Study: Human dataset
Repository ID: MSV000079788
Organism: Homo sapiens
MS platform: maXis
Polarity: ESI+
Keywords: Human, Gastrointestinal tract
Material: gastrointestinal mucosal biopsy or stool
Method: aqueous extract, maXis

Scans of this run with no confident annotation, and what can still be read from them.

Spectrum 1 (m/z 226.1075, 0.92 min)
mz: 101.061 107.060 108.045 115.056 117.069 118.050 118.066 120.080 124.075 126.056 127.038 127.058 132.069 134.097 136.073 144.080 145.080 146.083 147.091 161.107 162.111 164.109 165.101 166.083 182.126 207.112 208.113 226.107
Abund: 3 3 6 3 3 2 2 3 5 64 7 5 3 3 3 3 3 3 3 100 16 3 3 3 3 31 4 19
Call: Fragments with one fitting formula: 161.107 C10H13N2+, 126.056 C6H8NO2+, 108.045 C6H6NO+.

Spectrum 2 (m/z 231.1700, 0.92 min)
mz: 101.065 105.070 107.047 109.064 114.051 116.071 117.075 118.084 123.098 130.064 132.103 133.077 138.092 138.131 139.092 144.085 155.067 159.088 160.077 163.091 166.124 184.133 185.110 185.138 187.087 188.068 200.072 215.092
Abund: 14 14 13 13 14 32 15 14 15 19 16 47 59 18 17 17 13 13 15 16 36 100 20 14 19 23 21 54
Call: Tentative composition C11H23N2O3+. Some main peaks are unassigned, so the spectrum may be mixed.

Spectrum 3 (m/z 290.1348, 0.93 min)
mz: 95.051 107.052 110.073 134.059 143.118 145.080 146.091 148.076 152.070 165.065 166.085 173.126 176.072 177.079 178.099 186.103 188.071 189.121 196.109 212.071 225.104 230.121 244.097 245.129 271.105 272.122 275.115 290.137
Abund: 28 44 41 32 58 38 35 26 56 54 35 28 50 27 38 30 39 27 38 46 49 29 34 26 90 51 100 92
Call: Losses from the precursor: C6H12O6 to 110.073.

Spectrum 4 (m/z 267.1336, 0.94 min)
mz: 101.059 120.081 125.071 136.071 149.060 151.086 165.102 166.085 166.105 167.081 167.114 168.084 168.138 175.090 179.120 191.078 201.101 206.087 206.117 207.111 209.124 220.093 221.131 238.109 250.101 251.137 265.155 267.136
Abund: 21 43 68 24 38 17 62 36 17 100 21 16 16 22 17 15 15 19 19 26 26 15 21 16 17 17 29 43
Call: Tentative composition C13H19N2O4+.

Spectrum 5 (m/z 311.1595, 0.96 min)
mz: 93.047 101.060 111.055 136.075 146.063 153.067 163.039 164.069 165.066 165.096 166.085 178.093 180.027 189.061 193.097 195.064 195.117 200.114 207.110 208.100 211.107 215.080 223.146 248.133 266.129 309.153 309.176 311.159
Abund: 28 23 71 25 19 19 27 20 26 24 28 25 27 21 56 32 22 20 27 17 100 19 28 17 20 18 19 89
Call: Tentative composition C15H23N2O5+. A better scan would help confirm this.

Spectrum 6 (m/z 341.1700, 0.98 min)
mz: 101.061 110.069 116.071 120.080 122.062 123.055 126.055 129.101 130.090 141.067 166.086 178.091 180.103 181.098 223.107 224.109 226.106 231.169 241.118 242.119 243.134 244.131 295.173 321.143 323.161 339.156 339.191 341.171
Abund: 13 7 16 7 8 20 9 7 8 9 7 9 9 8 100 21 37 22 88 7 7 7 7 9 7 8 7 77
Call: C16H25N2O6+; most likely C16H24N2O6 as [M+H]+. No structure assigned. A better scan would help confirm this.
Fragment ions: 341.171 C16H25N2O6+ (precursor); 323.161 C16H23N2O5+ (loss of H2O); 243.134 C11H19N2O4+ (loss of C5H6O2); 241.118 C11H17N2O4+ (loss of C5H8O2); 223.107 C11H15N2O3+ (loss of C5H10O3); 181.098 C9H13N2O2+ (loss of C7H12O4); 166.086 C9H12NO2+ (loss of C7H13NO4); 141.067 C6H9N2O2+; 126.055 C6H8NO2+; 123.055 C6H7N2O+; 120.080 C8H10N+; 116.071 C5H10NO2+

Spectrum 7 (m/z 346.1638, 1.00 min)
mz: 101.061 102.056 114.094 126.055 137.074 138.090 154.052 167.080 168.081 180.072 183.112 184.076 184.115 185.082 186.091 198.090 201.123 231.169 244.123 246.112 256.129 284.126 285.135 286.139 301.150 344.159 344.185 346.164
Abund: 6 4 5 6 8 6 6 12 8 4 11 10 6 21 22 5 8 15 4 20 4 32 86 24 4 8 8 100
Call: Tentative composition C19H24NO5+.
Fragment ions: 285.135 C17H19NO3+•; 284.126 C17H18NO3+ (loss of C2H6O2); 246.112 C14H16NO3+ (loss of C5H8O2); 186.091 C12H12NO+ (loss of C7H12O4); 184.076 C12H10NO+ (loss of C7H14O4); 168.081 C12H10N+ (loss of C7H14O5); 126.055 C6H8NO2+; 102.056 C4H8NO2+

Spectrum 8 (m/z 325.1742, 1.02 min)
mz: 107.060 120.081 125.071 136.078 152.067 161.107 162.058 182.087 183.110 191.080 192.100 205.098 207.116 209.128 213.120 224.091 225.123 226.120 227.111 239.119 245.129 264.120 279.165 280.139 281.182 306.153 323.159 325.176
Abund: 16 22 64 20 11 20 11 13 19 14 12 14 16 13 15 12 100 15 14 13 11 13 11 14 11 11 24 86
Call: Tentative composition C16H25N2O5+. A better scan would help confirm this.
Fragment ions: 325.176 C16H25N2O5+ (precursor); 245.129 C14H17N2O2+ (loss of C2H8O3); 239.119 C15H15N2O+ (loss of CH10O4); 226.120 C12H18O4+•; 225.123 C11H17N2O3+ (loss of C5H8O2); 224.091 C11H14NO4+ (loss of C5H11NO); 209.128 C11H17N2O2+ (loss of C5H8O3); 205.098 C11H13N2O2+ (loss of C5H12O3); 161.107 C10H13N2+ (loss of C6H12O5); 125.071 C6H9N2O+; 120.081 C8H10N+; 107.060 C6H7N2+

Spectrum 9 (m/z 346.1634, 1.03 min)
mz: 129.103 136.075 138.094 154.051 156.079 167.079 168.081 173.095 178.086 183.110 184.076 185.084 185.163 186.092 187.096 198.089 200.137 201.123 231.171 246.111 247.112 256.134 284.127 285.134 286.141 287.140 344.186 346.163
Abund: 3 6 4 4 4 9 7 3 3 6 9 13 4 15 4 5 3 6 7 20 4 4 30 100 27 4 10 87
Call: Tentative composition C19H24NO5+. A better scan would help confirm this.
Fragment ions: 346.163 C19H24NO5+ (precursor); 285.134 C17H19NO3+•; 284.127 C17H18NO3+ (loss of C2H6O2); 246.111 C14H16NO3+ (loss of C5H8O2); 186.092 C12H12NO+ (loss of C7H12O4); 185.084 C12H11NO+•; 184.076 C12H10NO+ (loss of C7H14O4); 168.081 C12H10N+ (loss of C7H14O5); 136.075 C8H10NO+

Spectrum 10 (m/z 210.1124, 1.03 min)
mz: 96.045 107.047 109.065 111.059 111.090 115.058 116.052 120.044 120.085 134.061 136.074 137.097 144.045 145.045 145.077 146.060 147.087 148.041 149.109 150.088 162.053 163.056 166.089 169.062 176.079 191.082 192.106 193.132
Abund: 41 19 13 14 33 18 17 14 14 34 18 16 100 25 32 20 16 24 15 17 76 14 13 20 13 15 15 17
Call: Tentative composition C11H16NO3+. Some main peaks are unassigned, so the spectrum may be mixed.

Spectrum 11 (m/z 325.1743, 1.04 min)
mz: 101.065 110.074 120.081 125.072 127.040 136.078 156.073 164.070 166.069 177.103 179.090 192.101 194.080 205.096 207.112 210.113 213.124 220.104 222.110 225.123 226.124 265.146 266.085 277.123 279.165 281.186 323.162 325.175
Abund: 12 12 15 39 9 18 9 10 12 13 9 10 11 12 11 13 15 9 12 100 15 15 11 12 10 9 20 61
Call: Tentative composition C16H25N2O5+.
Fragment ions: 325.175 C16H25N2O5+ (precursor); 281.186 C15H25N2O3+ (loss of CO2); 225.123 C11H17N2O3+ (loss of C5H8O2); 213.124 C10H17N2O3+ (loss of C6H8O2); 210.113 C11H16NO3+ (loss of C5H9NO2); 207.112 C11H15N2O2+ (loss of C5H10O3); 205.096 C11H13N2O2+ (loss of C5H12O3); 194.080 C10H12NO3+ (loss of C6H13NO2); 192.101 C11H14NO2+ (loss of C5H11NO3); 177.103 C10H13N2O+ (loss of C6H12O4); 164.070 C9H10NO2+ (loss of C7H15NO3); 127.040 C6H7O3+ (loss of C10H18N2O2); 120.081 C8H10N+
Chance of each structure for C16H24N2O5 [M+H]+: Z-DAP(BOC)-OL, CC(C)(C)OC(=O)NCC(CO)NC(=O)OCc1ccccc1 0.21; CC(C)(C)OC(=O)NC(CO)CNC(=O)OCc1ccccc1 0.16; CC(C)COC(=O)N(C(=O)OCC(C)C)c1onc2c1CCC2 0.04; other 0.59

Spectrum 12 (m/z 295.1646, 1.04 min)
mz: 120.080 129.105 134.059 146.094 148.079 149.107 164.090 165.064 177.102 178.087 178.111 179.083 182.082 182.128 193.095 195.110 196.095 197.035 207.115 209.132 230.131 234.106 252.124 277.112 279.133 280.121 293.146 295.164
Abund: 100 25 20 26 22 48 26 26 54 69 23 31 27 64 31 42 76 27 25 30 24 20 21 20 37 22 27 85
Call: Tentative composition C15H23N2O4+.

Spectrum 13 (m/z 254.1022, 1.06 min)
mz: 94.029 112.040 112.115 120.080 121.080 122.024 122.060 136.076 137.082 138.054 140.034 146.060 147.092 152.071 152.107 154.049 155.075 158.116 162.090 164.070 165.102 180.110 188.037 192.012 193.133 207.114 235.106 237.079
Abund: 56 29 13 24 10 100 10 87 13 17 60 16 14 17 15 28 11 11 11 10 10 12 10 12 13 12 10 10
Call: Tentative composition C12H16NO5+.
Fragment ions: 164.070 C9H10NO2+ (loss of C3H6O3); 154.049 C7H8NO3+ (loss of C5H8O2); 152.107 C9H14NO+ (loss of C3H2O4); 152.071 C8H10NO2+ (loss of C4H6O3); 146.060 C9H8NO+ (loss of C3H8O4); 140.034 C6H6NO3+ (loss of C6H10O2); 138.054 C7H8NO2+ (loss of C5H8O3); 136.076 C8H10NO+ (loss of C4H6O4); 122.060 C7H8NO+ (loss of C5H8O4); 122.024 C6H4NO2+ (loss of C6H12O3); 120.080 C8H10N+ (loss of C4H6O5); 112.040 C5H6NO2+ (loss of C7H10O3); 94.029 C5H4NO+ (loss of C7H12O4)
Chance of each structure for C12H15NO5 [M+H]+: 5-(1-ethoxy-1-oxobutan-2-yl)oxypyridine-2-carboxylic acid, CCOC(=O)C(CC)Oc1ccc(C(=O)O)nc1 0.12; ethyl 3-(2-ethoxy-2-oxoethoxy)pyridine-4-carboxylate, CCOC(=O)COc1cnccc1C(=O)OCC 0.04; other 0.84

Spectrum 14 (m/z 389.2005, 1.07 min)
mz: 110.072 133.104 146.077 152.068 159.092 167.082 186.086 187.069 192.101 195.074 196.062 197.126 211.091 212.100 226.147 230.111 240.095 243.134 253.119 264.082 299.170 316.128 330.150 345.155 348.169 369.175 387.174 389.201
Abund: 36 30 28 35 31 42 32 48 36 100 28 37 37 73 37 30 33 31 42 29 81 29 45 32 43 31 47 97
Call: Unknown.

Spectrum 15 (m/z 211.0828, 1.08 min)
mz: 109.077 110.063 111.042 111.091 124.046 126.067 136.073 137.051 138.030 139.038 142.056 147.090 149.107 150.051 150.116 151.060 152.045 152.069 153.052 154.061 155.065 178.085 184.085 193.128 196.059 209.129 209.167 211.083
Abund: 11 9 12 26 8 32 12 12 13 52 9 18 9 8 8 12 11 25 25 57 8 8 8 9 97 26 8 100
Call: C8H11N4O3+; most likely C8H10N4O3 as [M+H]+. No structure assigned. Likely class: Imidazopyrimidines.
Fragment ions: 211.083 C8H11N4O3+ (precursor); 196.059 C7H8N4O3+•; 154.061 C6H8N3O2+ (loss of C2H3NO); 152.069 C6H8N4O+•; 152.045 C6H6N3O2+ (loss of C2H5NO); 151.060 C6H7N4O+ (loss of C2H4O2); 138.030 C5H4N3O2+ (loss of C3H7NO); 126.067 C5H8N3O+ (loss of C3H3NO2); 111.091 C6H11N2+ (loss of C2N2O3); 111.042 C4H5N3O+•; 109.077 C6H9N2+ (loss of C2H2N2O3)
Chance of each structure for C8H10N4O3 [M+H]+: 1,3,7-trimethyluric acid, Cn1c(=O)c2c(nc(O)n2C)n(C)c1=O 0.34; 1,7,9-trimethyl-3H-purine-2,6,8-trione, Cn1c(=O)[nH]c2c(c1=O)n(C)c(=O)n2C 0.04; 2-methoxy-1,7-dimethyl-9H-purine-6,8-dione, COc1nc2nc(O)n(C)c2c(=O)n1C (in silico) 0.03; other 0.59

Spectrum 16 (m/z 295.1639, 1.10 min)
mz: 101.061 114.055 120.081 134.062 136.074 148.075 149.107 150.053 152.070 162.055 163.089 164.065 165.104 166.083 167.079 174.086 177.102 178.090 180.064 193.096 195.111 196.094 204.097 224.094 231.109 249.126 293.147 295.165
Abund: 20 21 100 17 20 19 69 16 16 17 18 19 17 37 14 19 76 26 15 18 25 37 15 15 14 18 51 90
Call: C15H23N2O4+; most likely C15H22N2O4 as [M+H]+. No structure assigned.

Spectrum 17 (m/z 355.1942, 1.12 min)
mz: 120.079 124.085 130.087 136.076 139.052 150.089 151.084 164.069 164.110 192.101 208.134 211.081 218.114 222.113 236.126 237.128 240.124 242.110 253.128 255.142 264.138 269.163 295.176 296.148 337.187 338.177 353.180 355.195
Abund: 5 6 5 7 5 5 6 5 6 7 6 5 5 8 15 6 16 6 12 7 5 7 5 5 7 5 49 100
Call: Fragments with one fitting formula: 136.076 C8H10NO+, 130.087 C6H12NO2+.

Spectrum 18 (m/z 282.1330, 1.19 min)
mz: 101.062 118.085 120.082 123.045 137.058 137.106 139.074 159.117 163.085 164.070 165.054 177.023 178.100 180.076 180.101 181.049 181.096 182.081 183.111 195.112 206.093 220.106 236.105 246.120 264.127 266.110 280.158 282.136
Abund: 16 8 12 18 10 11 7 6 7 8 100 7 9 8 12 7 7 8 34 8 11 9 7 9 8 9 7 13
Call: C14H20NO5+; most likely C14H19NO5 as [M+H]+. No structure assigned.
Fragment ions: 282.136 C14H20NO5+ (precursor); 206.093 C12H14O3+•; 182.081 C9H12NO3+ (loss of C5H8O2); 181.049 C9H9O4+ (loss of C5H11NO); 180.101 C10H14NO2+ (loss of C4H6O3); 165.054 C9H9O3+ (loss of C5H11NO2); 164.070 C9H10NO2+ (loss of C5H10O3); 159.117 C12H15+ (loss of C2H5NO5)
Chance of each structure for C14H19NO5 [M+H]+: COc1ccc(C(NC(=O)OC(C)(C)C)C(=O)O)cc1 0.15; COc1ccccc1C(NC(=O)OC(C)(C)C)C(=O)O 0.06; other 0.79

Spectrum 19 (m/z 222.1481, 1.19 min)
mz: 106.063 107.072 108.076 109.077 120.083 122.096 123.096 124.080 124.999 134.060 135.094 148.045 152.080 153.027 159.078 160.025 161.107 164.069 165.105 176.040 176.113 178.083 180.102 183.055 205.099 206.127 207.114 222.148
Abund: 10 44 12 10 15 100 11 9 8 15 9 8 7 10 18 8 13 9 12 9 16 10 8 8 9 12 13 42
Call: Composition C13H20NO2+; not identified further.
